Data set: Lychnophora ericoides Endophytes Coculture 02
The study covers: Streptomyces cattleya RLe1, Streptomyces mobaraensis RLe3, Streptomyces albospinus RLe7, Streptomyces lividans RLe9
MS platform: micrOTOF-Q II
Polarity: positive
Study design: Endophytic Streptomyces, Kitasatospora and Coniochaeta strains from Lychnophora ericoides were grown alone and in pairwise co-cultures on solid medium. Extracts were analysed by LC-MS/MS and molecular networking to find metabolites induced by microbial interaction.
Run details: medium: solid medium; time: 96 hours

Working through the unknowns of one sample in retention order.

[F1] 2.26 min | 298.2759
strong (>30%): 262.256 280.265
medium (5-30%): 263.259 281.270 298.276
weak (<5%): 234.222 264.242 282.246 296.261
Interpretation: Tentative composition C18H36NO2+.

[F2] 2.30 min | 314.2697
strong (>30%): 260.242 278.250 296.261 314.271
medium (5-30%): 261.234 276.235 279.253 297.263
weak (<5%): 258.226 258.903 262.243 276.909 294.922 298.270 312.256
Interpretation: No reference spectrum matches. No formula scored well. Precursor loses H2O to 296.261, 2 H2O to 278.250.

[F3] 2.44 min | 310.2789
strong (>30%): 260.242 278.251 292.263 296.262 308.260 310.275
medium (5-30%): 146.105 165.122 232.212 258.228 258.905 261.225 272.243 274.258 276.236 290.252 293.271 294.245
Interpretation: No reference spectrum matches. No formula scored well. Precursor loses CH4O to 278.251, 2 H2O to 274.258. Small ions: 165.122 C6H17N2O3+.

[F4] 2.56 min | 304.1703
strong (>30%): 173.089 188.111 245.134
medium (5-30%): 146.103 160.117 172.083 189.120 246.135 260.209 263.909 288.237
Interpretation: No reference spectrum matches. Tentative formulas, best first: C13H26N3O3S+ 0.12.

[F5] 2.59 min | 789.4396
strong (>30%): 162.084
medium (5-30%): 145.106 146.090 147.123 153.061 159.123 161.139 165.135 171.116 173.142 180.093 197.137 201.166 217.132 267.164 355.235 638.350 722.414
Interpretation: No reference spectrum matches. No formula scored well. Small ions: 161.139 C6H17N4O+, 147.123 C5H15N4O+.

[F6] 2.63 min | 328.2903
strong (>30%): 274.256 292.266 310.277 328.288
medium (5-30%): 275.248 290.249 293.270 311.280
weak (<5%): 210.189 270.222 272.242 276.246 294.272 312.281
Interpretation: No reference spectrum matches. No formula scored well. Precursor loses H2O to 310.277, 3 H2O to 274.256.

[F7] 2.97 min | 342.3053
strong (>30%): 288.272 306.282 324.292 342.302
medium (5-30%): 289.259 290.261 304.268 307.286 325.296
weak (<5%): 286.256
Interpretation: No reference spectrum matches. No formula scored well. Precursor loses H2O to 324.292, 2 H2O to 306.282, 3 H2O to 288.272.

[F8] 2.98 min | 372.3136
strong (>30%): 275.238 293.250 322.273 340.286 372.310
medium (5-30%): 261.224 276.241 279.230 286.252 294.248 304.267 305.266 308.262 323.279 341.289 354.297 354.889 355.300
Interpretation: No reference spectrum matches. Tentative formulas, best first: C21H42NO4+ 0.37. Precursor loses CH4O to 340.286.

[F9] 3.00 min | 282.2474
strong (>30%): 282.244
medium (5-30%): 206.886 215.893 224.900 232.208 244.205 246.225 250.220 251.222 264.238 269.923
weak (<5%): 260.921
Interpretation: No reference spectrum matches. No formula scored well. Precursor loses H2O to 264.238, CH4O to 250.220, 2 H2O to 246.225.

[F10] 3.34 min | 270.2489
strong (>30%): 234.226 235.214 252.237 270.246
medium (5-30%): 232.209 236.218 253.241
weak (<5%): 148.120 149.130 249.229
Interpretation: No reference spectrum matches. No formula scored well. Precursor loses H2O to 252.237, 2 H2O to 234.226.

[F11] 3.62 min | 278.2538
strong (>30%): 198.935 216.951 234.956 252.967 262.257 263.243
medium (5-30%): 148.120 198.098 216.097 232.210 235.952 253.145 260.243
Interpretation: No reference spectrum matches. No formula scored well. Precursor loses H2O to 260.243, C2H6O to 232.210.

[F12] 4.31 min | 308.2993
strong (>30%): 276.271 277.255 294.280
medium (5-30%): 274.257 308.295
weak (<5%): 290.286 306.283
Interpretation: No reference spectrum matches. No formula scored well. Precursor loses CH5N to 277.255, CH4O to 276.271.

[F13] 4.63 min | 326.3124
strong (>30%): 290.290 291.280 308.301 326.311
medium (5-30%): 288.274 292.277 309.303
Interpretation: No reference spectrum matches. No formula scored well. Precursor loses H2O to 308.301, 2 H2O to 290.290.

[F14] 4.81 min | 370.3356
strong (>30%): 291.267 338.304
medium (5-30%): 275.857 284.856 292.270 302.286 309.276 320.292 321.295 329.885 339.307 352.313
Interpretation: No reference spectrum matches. Tentative formulas, best first: C22H44NO3+ 0.37.

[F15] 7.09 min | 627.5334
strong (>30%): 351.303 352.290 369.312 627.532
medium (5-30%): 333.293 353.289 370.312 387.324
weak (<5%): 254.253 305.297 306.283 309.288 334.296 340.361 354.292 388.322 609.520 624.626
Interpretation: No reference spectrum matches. No formula scored well.

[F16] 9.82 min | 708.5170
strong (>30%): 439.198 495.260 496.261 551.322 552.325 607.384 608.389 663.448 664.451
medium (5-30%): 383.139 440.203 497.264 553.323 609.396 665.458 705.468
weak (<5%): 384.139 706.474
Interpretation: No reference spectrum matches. Tentative formulas, best first: C37H75NO9P+ 0.23.
